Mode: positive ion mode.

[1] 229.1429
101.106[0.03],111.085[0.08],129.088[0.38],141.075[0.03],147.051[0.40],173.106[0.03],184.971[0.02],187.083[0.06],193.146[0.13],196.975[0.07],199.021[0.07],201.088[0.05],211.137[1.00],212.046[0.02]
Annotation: Ion formula probably C12H21O4+. This scan alone may not settle the call. Much of the strong signal is not assigned to this ion. It comes off at 14.3 min.

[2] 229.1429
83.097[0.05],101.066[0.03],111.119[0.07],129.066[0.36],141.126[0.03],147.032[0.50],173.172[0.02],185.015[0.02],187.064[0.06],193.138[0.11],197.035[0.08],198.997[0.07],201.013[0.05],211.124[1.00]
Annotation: Ion formula probably C12H21O4+. This scan alone may not settle the call. Much of the strong signal is not assigned to this ion. It comes off at 14.3 min.

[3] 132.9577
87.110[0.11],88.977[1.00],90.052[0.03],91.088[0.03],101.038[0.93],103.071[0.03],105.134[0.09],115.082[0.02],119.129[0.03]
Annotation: Likely inorganic or metal-containing ion. This scan alone may not settle the call. It comes off at 14.3 min.

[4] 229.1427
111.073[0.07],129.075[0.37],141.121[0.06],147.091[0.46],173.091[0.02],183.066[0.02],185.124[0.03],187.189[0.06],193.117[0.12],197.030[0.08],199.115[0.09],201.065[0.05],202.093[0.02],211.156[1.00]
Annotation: Composition C12H21O4+; not identified further. This scan alone may not settle the call. Much of the strong signal is not assigned to this ion. It comes off at 14.2 min.

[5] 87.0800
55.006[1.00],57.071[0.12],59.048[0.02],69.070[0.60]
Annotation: Composition C5H11O+; not identified further. This scan alone may not settle the call. Much of the strong signal is not assigned to this ion. It comes off at 14.1 min.

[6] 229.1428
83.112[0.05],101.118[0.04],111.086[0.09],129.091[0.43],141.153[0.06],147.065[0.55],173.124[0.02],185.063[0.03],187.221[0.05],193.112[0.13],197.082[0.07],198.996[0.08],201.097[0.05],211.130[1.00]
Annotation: Ion formula probably C12H21O4+. This scan alone may not settle the call. It comes off at 14.3 min.

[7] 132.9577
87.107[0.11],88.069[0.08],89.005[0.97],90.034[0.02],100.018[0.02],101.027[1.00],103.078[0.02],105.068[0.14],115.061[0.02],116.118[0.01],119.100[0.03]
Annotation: Likely inorganic or metal-containing ion. This scan alone may not settle the call. It comes off at 14.2 min.

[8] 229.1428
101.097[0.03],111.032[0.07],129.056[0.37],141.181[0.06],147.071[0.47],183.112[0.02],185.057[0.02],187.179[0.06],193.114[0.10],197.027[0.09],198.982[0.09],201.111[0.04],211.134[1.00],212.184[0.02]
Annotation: Ion formula probably C12H21O4+. This scan alone may not settle the call. It comes off at 14.3 min.
Annotated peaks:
201.111 C10H17O4+
211.134 C12H19O3+

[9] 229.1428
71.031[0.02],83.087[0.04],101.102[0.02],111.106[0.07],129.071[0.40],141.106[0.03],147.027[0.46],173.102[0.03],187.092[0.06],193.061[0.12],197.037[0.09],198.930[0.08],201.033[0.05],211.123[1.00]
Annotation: Ion formula probably C12H21O4+. This scan alone may not settle the call. Much of the strong signal is not assigned to this ion. It comes off at 14.2 min.

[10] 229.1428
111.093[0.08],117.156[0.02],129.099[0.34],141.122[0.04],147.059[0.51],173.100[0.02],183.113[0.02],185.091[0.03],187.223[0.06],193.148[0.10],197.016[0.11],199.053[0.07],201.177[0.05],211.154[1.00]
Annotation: Composition C12H21O4+; not identified further. This scan alone may not settle the call. Much of the strong signal is not assigned to this ion. It comes off at 14.3 min.

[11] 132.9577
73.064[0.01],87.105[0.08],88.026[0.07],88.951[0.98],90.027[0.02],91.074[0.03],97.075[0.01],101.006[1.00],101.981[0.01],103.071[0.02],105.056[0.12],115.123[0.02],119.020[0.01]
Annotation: Likely inorganic or metal-containing ion. This scan alone may not settle the call. It comes off at 14.2 min.

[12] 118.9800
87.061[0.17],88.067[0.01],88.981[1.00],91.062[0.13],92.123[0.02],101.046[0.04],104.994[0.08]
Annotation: Likely inorganic or metal-containing ion. This scan alone may not settle the call. It comes off at 14.2 min.

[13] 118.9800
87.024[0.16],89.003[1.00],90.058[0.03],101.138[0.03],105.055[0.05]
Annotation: Likely inorganic or metal-containing ion. This scan alone may not settle the call. It comes off at 14.2 min.

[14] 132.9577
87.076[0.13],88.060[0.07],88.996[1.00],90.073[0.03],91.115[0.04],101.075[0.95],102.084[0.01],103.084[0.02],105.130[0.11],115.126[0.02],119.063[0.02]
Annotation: Likely inorganic or metal-containing ion. This scan alone may not settle the call. It comes off at 14.2 min.

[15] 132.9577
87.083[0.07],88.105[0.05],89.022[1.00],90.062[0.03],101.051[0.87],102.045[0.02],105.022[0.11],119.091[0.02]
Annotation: Likely inorganic or metal-containing ion. This scan alone may not settle the call. It comes off at 14.3 min.

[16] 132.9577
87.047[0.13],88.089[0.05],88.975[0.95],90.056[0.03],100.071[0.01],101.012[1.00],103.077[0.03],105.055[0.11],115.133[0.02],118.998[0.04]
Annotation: Likely inorganic or metal-containing ion. This scan alone may not settle the call. It comes off at 14.2 min.

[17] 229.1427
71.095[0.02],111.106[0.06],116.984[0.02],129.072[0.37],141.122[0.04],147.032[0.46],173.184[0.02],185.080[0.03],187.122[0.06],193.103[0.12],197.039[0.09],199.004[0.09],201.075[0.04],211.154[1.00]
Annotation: Ion formula probably C12H21O4+. This scan alone may not settle the call. Much of the strong signal is not assigned to this ion. It comes off at 14.2 min.

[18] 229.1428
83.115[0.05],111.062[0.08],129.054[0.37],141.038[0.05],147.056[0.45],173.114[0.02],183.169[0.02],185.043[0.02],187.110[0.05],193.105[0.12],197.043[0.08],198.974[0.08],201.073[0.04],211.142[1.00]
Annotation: Ion formula probably C12H21O4+. This scan alone may not settle the call. Much of the strong signal is not assigned to this ion. It comes off at 14.2 min.

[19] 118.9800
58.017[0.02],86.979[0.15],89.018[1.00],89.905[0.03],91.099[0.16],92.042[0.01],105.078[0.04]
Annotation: Likely inorganic or metal-containing ion. This scan alone may not settle the call. It comes off at 14.1 min.

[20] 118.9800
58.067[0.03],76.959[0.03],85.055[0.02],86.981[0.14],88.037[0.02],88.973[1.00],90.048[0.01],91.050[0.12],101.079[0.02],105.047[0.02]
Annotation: Likely inorganic or metal-containing ion. It comes off at 14.3 min.

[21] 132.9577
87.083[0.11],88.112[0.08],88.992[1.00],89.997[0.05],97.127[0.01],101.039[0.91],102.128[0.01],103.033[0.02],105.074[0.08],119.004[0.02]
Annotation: Likely inorganic or metal-containing ion. This scan alone may not settle the call. It comes off at 14.3 min.

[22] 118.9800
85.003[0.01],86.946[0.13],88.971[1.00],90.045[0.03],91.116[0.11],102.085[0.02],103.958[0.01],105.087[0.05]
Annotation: Likely inorganic or metal-containing ion. It comes off at 14.3 min.

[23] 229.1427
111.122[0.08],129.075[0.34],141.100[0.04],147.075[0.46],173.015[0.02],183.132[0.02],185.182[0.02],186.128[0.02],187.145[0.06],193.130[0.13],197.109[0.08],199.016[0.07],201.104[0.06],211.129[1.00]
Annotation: Ion formula probably C12H21O4+. This scan alone may not settle the call. It comes off at 14.2 min.

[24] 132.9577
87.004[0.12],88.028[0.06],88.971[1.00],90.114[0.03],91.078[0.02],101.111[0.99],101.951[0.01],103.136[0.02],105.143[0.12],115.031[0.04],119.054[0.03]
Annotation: Likely inorganic or metal-containing ion. This scan alone may not settle the call. It comes off at 14.2 min.

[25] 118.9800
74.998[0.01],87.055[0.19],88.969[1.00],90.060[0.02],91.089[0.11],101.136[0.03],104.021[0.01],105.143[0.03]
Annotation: Likely inorganic or metal-containing ion. This scan alone may not settle the call. It comes off at 14.3 min.

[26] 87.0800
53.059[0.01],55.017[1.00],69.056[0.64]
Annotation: Ion formula probably C5H11O+. This scan alone may not settle the call. Much of the strong signal is not assigned to this ion. It comes off at 14.2 min.

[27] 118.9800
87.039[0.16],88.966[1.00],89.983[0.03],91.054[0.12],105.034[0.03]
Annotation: Likely inorganic or metal-containing ion. This scan alone may not settle the call. It comes off at 14.2 min.

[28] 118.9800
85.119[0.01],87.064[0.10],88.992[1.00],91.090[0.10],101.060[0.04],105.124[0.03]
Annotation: Likely inorganic or metal-containing ion. This scan alone may not settle the call. It comes off at 14.2 min.

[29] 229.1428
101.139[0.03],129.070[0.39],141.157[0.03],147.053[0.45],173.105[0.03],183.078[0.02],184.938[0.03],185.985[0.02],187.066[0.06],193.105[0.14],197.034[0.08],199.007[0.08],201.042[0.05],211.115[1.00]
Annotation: Composition C12H21O4+; not identified further. This scan alone may not settle the call. Much of the strong signal is not assigned to this ion. It comes off at 14.2 min.

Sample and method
Source: Homo sapiens
Acquired on: LTQ Orbitrap Velos (Thermo Scientific)
Sample metadata: material: maternal plasma
Title: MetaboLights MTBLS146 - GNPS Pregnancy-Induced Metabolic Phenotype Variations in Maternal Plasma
